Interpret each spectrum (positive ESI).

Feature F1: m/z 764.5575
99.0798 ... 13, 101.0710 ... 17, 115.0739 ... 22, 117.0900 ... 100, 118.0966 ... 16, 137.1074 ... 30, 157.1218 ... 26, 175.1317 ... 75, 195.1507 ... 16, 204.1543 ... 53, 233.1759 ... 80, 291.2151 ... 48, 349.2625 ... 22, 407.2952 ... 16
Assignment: A weak lead: PC 36:4, C44H80NO8P, [M+H-H2O]+. This scan alone may not settle the call. Retention 515 s.
Fragment ions: m/z 407.2952 C28H39O2+ | m/z 233.1759 C15H23NO+• | m/z 175.1317 C9H19O3+ | m/z 157.1218 C9H17O2+ | m/z 117.0900 C6H13O2+ | m/z 99.0798 C6H11O+

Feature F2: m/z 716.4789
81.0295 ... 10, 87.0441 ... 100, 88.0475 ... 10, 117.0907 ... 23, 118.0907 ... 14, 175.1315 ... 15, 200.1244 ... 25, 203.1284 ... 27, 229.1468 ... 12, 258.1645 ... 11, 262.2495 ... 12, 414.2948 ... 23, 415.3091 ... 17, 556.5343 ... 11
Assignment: Low-mass fragments fit 117.0907 C6H13O2+, 87.0441 C4H7O2+. Formula: undetermined. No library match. Retention 516 s.

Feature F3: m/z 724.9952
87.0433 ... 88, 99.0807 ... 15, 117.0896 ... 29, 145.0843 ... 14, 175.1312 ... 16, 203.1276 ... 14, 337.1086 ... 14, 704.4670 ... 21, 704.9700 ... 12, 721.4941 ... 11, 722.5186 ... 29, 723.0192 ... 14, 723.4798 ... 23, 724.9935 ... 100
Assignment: Low-mass fragments fit 99.0807 C6H11O+, 87.0433 C4H7O2+. Formula: undetermined. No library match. Retention 517 s.

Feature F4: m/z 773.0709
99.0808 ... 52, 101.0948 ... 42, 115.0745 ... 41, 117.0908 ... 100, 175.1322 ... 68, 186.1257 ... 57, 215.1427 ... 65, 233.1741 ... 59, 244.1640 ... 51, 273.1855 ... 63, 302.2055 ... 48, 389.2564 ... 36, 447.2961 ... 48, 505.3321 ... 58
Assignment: Low-mass fragments fit 117.0908 C6H13O2+, 99.0808 C6H11O+. Formula: undetermined. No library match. Retention 517 s.

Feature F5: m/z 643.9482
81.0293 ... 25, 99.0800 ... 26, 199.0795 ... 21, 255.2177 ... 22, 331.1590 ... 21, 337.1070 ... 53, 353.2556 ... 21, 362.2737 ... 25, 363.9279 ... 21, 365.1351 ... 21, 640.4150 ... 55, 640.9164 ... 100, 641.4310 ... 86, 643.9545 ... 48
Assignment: Formula: undetermined. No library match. Retention 520 s.

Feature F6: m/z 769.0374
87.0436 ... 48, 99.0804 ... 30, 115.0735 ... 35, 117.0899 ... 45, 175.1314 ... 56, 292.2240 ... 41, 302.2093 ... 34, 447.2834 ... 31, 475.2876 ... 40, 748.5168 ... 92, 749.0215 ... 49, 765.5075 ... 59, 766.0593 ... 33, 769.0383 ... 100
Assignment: Low-mass fragments fit 99.0804 C6H11O+, 87.0436 C4H7O2+. Formula: undetermined. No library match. Retention 521 s.

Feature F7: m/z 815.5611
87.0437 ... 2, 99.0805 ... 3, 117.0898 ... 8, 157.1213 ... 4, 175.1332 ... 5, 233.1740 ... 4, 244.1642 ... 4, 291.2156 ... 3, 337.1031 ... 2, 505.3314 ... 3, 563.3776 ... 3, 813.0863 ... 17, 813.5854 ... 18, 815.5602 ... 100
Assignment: Low-mass fragments fit 99.0805 C6H11O+, 87.0437 C4H7O2+. Formula: undetermined. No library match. Retention 522 s.

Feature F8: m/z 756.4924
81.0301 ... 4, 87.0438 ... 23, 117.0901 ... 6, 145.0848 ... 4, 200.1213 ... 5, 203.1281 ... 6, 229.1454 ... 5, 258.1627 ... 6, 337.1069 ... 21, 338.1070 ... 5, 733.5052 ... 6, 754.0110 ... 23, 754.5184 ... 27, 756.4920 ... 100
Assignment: Best ion formula, uncertain: C40H70NO12+. This scan alone may not settle the call. Retention 523 s.

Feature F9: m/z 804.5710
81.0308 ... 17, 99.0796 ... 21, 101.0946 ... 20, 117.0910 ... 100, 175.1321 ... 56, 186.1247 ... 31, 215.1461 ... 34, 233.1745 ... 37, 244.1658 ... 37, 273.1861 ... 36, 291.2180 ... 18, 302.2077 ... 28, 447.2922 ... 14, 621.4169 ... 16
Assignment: Low-mass fragments fit 117.0910 C6H13O2+. Formula: undetermined. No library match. Retention 525 s.

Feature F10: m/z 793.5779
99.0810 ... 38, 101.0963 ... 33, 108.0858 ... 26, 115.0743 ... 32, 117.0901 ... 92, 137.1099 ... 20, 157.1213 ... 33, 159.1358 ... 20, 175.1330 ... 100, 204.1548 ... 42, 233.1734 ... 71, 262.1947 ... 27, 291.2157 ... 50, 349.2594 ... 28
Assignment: Low-mass fragments fit 101.0963 C6H13O+, 99.0810 C6H11O+. Formula: undetermined. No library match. Retention 526 s.

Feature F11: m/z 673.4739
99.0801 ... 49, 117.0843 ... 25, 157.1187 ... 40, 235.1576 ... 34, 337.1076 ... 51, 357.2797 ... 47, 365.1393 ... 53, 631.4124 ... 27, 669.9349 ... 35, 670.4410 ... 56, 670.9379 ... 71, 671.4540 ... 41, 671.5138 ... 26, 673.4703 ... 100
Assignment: Low-mass fragments fit 99.0801 C6H11O+. Formula: undetermined. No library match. Retention 527 s.

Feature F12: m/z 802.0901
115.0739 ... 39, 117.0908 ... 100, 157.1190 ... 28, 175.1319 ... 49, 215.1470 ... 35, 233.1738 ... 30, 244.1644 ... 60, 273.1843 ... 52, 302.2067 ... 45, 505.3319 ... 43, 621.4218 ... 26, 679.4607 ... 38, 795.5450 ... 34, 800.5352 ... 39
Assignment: Low-mass fragments fit 117.0908 C6H13O2+. Formula: undetermined. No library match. Retention 528 s.

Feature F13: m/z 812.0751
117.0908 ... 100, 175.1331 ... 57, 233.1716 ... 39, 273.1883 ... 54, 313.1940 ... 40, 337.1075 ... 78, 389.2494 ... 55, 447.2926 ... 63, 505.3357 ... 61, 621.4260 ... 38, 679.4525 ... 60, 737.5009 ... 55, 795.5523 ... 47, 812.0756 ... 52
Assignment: Low-mass fragments fit 117.0908 C6H13O2+. Formula: undetermined. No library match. Retention 529 s.

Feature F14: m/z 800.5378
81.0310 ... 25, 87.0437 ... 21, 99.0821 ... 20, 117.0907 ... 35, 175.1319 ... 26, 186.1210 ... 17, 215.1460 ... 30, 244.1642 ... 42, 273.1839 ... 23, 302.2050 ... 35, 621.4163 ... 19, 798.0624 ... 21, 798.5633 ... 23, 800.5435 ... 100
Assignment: Low-mass fragments fit 117.0907 C6H13O2+, 87.0437 C4H7O2+. Formula: undetermined. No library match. Retention 530 s.

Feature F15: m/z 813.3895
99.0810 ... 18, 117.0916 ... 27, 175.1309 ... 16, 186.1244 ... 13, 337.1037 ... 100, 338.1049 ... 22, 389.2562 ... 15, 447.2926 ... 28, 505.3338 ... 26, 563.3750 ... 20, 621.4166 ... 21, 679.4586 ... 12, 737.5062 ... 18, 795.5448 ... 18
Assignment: Low-mass fragments fit 99.0810 C6H11O+. Formula: undetermined. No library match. Retention 530 s.

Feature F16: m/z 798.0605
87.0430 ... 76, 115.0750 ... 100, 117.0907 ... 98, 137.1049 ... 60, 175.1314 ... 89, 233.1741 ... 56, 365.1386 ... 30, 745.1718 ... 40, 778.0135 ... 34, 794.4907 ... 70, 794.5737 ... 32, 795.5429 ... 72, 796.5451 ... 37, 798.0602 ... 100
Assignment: Low-mass fragments fit 117.0907 C6H13O2+, 115.0750 C6H11O2+. Formula: undetermined. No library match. Retention 531 s.

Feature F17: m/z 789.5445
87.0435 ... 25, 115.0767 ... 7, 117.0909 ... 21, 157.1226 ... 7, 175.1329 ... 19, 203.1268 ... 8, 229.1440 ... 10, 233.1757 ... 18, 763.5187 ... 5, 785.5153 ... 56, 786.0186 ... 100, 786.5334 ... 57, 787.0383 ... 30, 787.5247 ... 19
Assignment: Low-mass fragments fit 157.1226 C9H17O2+, 117.0909 C6H13O2+, 87.0435 C4H7O2+. Formula: undetermined. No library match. Retention 531 s.

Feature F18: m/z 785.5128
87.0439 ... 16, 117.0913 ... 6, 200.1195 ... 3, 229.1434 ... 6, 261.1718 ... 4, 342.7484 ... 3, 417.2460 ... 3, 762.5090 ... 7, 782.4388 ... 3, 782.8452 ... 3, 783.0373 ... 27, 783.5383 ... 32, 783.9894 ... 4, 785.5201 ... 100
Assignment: Low-mass fragments fit 117.0913 C6H13O2+, 87.0439 C4H7O2+. Formula: undetermined. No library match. Retention 532 s.

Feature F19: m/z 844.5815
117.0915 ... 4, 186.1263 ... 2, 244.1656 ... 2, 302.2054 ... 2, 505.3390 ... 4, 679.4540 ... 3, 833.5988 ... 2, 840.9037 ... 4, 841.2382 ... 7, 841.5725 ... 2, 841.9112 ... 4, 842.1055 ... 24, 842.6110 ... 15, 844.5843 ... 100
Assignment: Low-mass fragments fit 117.0915 C6H13O2+. Formula: undetermined. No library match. Retention 533 s.

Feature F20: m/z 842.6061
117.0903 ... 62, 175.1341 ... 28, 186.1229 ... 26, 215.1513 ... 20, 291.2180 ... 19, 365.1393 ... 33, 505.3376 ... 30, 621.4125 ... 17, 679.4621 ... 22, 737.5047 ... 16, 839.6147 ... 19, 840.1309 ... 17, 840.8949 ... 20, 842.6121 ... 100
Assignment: Formula: undetermined. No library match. Retention 534 s.

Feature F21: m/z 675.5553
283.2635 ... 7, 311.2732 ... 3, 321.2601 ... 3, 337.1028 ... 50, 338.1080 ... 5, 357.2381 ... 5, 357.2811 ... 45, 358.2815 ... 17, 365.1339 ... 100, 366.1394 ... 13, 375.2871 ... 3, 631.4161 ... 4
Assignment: Best ion formula, uncertain: C42H75O6+. This scan alone may not settle the call. Retention 535 s.

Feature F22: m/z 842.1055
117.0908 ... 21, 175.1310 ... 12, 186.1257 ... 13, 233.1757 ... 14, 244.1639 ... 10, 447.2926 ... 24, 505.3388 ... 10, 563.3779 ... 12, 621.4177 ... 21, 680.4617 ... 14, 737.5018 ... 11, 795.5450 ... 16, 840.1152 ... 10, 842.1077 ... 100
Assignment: Low-mass fragments fit 117.0908 C6H13O2+. Formula: undetermined. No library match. Retention 535 s.

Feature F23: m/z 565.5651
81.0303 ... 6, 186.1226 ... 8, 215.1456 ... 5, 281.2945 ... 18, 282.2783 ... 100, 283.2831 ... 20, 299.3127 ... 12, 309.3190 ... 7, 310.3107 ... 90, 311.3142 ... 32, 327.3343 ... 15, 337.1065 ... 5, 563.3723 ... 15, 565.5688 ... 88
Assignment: [M+H]+ of C36H72N2O2; probably N-[2-(hexadecanoylamino)ethyl]octadecanamide, CCCCCCCCCCCCCCCCCC(=O)NCCNC(=O)CCCCCCCCCCCCCCC or a near isomer. Likely class: Fatty Acyls. This scan alone may not settle the call. Retention 535 s.
Chance of each structure for C36H72N2O2 [M+H]+: N-[2-(hexadecanoylamino)ethyl]octadecanamide, CCCCCCCCCCCCCCCCCC(=O)NCCNC(=O)CCCCCCCCCCCCCCC 71% | none of these 29%
Fragment ions: m/z 565.5688 C36H73N2O2+ (precursor) | m/z 310.3107 C20H40NO+ | m/z 282.2783 C18H36NO+ | m/z 281.2945 C18H37N2+

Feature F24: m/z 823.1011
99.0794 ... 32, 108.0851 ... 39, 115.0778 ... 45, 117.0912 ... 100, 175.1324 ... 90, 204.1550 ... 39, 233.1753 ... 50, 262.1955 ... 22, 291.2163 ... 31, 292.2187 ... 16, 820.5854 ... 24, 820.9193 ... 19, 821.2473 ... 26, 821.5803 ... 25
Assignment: Low-mass fragments fit 117.0912 C6H13O2+. Formula: undetermined. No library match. Retention 536 s.

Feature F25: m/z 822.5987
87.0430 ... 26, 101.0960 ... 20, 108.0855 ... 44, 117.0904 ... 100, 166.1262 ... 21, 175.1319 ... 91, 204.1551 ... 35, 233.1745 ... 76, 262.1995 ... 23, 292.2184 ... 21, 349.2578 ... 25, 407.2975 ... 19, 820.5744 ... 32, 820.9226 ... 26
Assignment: Low-mass fragments fit 101.0960 C6H13O+. Formula: undetermined. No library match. Retention 537 s.

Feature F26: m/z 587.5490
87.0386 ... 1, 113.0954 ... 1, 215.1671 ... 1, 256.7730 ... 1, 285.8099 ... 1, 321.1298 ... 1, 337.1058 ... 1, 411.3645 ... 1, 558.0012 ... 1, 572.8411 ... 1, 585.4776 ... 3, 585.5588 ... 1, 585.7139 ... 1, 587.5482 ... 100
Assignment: Composition C36H72N2NaO2+; not identified further. This ion alone may not settle the call. Retention 538 s.

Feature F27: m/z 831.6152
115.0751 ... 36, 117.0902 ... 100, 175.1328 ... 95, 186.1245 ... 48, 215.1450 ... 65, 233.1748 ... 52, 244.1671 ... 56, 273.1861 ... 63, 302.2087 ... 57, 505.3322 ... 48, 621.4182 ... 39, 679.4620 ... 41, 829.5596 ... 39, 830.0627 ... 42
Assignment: Low-mass fragments fit 115.0751 C6H11O2+. Formula: undetermined. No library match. Retention 538 s.

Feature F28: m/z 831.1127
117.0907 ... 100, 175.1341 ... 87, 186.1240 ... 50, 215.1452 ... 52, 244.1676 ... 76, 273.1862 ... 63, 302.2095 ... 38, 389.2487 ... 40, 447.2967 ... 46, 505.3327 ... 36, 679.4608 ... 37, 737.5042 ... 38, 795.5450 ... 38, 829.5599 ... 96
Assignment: Low-mass fragments fit 117.0907 C6H13O2+. Formula: undetermined. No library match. Retention 539 s.

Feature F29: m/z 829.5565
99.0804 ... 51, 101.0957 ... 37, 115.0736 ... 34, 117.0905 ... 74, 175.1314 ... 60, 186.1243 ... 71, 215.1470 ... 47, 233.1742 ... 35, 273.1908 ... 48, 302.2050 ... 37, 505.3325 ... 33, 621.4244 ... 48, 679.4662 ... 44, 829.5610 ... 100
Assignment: Low-mass fragments fit 99.0804 C6H11O+. Formula: undetermined. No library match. Retention 540 s.

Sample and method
Organism: Homo sapiens
MS platform: maXis
Study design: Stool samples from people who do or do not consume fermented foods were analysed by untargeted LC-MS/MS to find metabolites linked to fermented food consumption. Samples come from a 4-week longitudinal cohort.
Material: feces
Project: Danone fermentation study
